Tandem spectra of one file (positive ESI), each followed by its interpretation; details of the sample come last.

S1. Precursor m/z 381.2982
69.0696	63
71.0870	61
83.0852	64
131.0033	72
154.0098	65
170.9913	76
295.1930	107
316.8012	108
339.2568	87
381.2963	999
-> Small ions: 83.0852 C6H11+, 69.0696 C5H9+.

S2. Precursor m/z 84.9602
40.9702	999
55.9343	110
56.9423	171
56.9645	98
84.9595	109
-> Likely inorganic or metal-containing ion.

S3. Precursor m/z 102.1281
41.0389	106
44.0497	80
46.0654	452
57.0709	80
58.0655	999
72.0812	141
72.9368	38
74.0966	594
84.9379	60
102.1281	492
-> [M+H]+ of C6H15N, probably Triethylamine, CCN(CC)CC. Likely class: Organonitrogen compounds.
Possible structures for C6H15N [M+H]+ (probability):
- Triethylamine, CCN(CC)CC, p=0.80
- other, p=0.20
Peak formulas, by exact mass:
- 102.1281 C6H16N+ (precursor)
- 74.0966 C4H12N+
- 72.0812 C4H10N+
- 58.0655 C3H8N+
- 46.0654 C2H8N+
- 44.0497 C2H6N+
- 41.0389 C3H5+

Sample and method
Organism: Homo sapiens
Mass spectrometer: 6545 Q-TOF LC/MS
Sample: dose: 05 uL injection
Dataset: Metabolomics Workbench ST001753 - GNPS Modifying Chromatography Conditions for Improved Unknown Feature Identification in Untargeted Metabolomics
